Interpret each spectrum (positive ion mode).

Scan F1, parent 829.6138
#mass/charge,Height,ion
184.0730,0.06,
646.4705,0.01,
646.4940,0.01,
646.5519,0.18,
770.4783,0.02,
770.5438,0.28,C44H78NNaO6P+ loss of C3H9N
771.5948,0.07,
818.6025,0.02,
826.9872,0.01,
829.6167,1.00,precursor
Probably SM 42:5;O2, C47H87N2O6P, as [M+Na]+. RT 394 s.

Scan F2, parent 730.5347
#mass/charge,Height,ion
184.0755,0.06,C12H10NO+
589.5206,1.00,C38H69O4+ loss of C2H8NO4P
730.5347,0.74,precursor
Tentative composition C40H77NO8P+. RT 395 s.

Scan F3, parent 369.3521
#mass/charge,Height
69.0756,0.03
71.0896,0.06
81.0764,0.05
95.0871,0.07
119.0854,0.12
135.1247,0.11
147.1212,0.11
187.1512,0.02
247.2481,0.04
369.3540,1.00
Tentative composition C27H45+. RT 415 s.

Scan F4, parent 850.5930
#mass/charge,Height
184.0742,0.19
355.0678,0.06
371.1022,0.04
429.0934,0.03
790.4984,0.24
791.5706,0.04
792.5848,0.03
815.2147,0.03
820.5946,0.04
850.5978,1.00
Tentative composition C48H85NO9P+. RT 381 s.

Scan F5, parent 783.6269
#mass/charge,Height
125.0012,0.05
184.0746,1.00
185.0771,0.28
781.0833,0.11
Tentatively the lipid SM 40:4;O2 (C45H85N2O6P, [M+H]+). The selected precursor is its M+2 isotope peak. RT 375 s.

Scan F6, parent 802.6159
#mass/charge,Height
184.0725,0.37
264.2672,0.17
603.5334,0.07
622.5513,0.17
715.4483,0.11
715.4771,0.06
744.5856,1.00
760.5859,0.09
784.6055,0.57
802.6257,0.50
Losses from the precursor: H2O to 784.6055, C6H12O6 to 622.5513. No confident formula. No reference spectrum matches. RT 396 s.

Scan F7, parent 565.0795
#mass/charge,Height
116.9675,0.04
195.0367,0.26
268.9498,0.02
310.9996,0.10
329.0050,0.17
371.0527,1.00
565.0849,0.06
Ranked ion formulas (unconfirmed): C27H22N2O8PS+ 0.09. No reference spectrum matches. RT 395 s.

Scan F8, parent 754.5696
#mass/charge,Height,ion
184.0736,0.23,C5H15NO4P+
329.2973,0.01,
468.3486,0.01,
580.5386,0.05,
581.5404,0.05,
582.5424,0.16,
718.5282,0.01,
752.1183,0.01,
752.1927,0.01,
754.5732,1.00,precursor
Tentative composition C43H81NO7P+. RT 378 s.

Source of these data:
Species named by the depositors: Homo sapiens/Rattus norvegicus
Method: QTOF positive mode
Title: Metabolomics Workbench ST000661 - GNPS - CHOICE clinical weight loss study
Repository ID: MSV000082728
